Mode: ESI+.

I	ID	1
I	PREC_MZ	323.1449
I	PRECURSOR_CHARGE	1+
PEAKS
88.0394, 28 = C3H6NO2+
114.0551, 22 = C5H8NO2+
114.0914, 8 = C6H12NO+
132.0657, 12 = C5H10NO3+
142.0864, 21 = C7H12NO2+
146.0812, 13 = C6H12NO3+
158.0814, 19 = C7H12NO3+
160.0970, 9 = C7H14NO3+
186.0763, 100 = C8H12NO4+
204.0869, 22 = C8H14NO5+
211.1079, 78 = C10H15N2O3+
269.1132, 65 = C12H17N2O5+
305.1339, 20 = C12H21N2O7+
323.1464, 14 = precursor
//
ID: Tentatively avenic acid A, O=C(O)C(O)CCNC(CCNC(CCO)C(=O)O)C(=O)O (C12H22N2O8, [M+H]+). (p = 0.51). tR 1.6 min.
Possible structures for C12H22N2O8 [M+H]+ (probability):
  51% avenic acid A, O=C(O)C(O)CCNC(CCNC(CCO)C(=O)O)C(=O)O
  10% CC(O)C(NCCC(NCCC(O)C(=O)O)C(=O)O)C(=O)O
  39% other

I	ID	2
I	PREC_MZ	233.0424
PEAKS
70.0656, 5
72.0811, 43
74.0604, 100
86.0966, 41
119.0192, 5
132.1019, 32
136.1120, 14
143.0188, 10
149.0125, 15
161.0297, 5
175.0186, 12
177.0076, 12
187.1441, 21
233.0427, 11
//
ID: Low-mass fragments fit 74.0604 C3H8NO+, 72.0811 C4H10N+. tR 1.3 min.

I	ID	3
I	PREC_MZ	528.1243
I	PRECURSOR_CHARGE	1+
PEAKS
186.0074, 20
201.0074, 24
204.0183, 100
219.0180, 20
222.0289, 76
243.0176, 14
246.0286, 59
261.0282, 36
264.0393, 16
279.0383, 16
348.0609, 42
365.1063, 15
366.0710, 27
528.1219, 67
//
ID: Mass differences fit C6H10O5 to 366.0710, C6H12O6 to 348.0609, C12H20O10 to 204.0183. Tentative formulas, best first: C20H28NNaO12P+, score 0.29. tR 1.4 min.

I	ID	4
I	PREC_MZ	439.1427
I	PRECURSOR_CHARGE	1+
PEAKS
231.0843, 18 = C8H16NaO6+
277.0894, 28 = C9H18NaO8+
439.1429, 100 = precursor
//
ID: Ion C15H28NaO13+, likely [M+Na]+ of C15H28O13; structure open. (p = 0.73). tR 1.3 min.
Possible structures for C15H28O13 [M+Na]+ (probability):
  28% OCC(O)COC1OC(CO)C(OC2OC(CO)C(O)C(O)C2O)C(O)C1O
  9% OCC(O)COC1OC(C(O)CO)C(O)C1OC1OC(CO)C(O)C(O)C1O
  8% OCC(O)COC1OC(COC2OC(CO)C(O)C(O)C2O)C(O)C(O)C1O
  5% OCC(O)COC1OC(CO)C(O)C(O)C1OC1OC(CO)C(O)C(O)C1O
  50% other

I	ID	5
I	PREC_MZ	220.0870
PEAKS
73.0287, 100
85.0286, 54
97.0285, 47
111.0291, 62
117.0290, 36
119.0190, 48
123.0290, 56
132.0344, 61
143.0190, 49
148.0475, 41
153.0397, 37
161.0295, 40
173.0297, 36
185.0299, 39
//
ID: Low-mass fragments fit 73.0287 C3H5O2+. tR 1.4 min.

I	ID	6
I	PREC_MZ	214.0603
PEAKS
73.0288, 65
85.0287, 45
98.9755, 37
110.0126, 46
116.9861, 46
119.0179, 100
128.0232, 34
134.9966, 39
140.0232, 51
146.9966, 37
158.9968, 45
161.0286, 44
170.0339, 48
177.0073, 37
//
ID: Low-mass fragments fit 85.0287 C4H5O2+, 73.0288 C3H5O2+. tR 1.5 min.

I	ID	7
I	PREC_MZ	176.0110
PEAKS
84.0446, 89 = C4H6NO+
85.0285, 6 = C4H5O2+
130.0500, 24
130.0864, 31
131.0341, 4
132.0212, 100 = C6H7KN+
176.0110, 25 = precursor
//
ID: Tentative composition C7H7KNO2+. Another ion of the same compound would help confirm this. (p = 0.83). tR 1.3 min.

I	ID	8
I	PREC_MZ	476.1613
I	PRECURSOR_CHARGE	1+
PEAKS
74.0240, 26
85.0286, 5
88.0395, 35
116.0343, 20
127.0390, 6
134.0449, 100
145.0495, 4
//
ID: Low-mass fragments fit 127.0390 C6H7O3+, 116.0343 C4H6NO3+, 88.0395 C3H6NO2+, 85.0286 C4H5O2+, 74.0240 C2H4NO2+. Tentative formulas, best first: C29H22N3O4+, score 0.08. tR 1.5 min.

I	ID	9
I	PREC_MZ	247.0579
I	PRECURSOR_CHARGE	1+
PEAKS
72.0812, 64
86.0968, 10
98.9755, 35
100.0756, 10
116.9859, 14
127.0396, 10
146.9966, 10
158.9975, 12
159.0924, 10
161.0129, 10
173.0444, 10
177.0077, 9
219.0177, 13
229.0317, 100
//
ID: Tentative composition C11H12NaO5+. Another ion of the same compound would help confirm this. tR 1.5 min.

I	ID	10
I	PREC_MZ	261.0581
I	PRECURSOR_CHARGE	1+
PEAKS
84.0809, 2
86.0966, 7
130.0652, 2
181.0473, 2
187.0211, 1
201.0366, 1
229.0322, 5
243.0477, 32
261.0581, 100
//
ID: Mass differences fit H2O to 243.0477, CH4O to 229.0322. tR 1.3 min.

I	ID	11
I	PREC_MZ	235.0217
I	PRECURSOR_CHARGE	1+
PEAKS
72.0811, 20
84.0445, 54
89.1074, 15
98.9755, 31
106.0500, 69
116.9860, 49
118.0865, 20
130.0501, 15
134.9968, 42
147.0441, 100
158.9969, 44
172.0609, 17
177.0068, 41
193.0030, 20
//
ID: Low-mass fragments fit 130.0501 C5H8NO3+, 106.0500 C3H8NO3+, 84.0445 C4H6NO+. Commonly read as 84.0445 (glutamate or glutamine fragment), though other structures fit. tR 1.6 min.

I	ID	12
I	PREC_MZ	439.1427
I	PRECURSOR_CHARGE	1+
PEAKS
231.0843, 12 = C8H16NaO6+
277.0894, 29 = C9H18NaO8+
439.1430, 100 = precursor
//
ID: Ion C15H28NaO13+, likely [M+Na]+ of C15H28O13; structure open. (p = 0.78). tR 1.4 min.

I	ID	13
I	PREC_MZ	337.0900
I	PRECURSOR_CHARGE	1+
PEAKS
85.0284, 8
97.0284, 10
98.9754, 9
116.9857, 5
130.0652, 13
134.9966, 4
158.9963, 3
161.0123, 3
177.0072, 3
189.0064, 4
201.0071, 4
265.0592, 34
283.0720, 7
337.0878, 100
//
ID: Low-mass fragments fit 130.0652 C9H8N+, 97.0284 C5H5O2+, 85.0284 C4H5O2+. Commonly read as 130.0652 (indole methylene), though other structures fit. tR 1.3 min.

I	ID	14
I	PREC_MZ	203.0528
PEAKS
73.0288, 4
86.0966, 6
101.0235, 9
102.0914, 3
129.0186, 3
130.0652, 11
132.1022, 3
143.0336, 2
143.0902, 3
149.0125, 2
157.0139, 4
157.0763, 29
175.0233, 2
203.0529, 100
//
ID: Low-mass fragments fit 157.0763 C10H9N2+, 157.0139 C6H5O5+, 130.0652 C9H8N+, 129.0186 C5H5O4+, 73.0288 C3H5O2+. Commonly read as 130.0652 (indole methylene), though other structures fit. tR 1.5 min.

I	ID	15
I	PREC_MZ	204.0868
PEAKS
84.0446, 100 = C4H6NO+
85.0286, 25 = C4H5O2+
96.0445, 28 = C5H6NO+
97.0285, 26 = C5H5O2+
103.0391, 14 = C4H7O3+
114.0551, 41 = C5H8NO2+
126.0551, 71 = C6H8NO2+
138.0551, 42 = C7H8NO2+
140.0707, 13 = C7H10NO2+
144.0657, 16 = C6H10NO3+
147.0442, 26
168.0658, 16 = C8H10NO3+
186.0763, 14 = C8H12NO4+
204.0869, 52 = precursor
//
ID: [M+H-H2O]+ of C8H15NO6; a weak lead is N-acetylglucosamine, CC(=O)NC1C(O)OC(CO)C(O)C1O or something close to it. (p = 0.65). tR 1.6 min.

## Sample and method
Organism listed for the study: Solanum lycopersicum
Instrument: Q Exactive
Preparation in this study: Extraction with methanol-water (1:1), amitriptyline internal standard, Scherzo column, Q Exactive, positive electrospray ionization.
Extract: methanol-water (1:1)
Material: soil
Method: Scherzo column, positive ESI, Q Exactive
Project: Tomato Endophyte Positive Mode
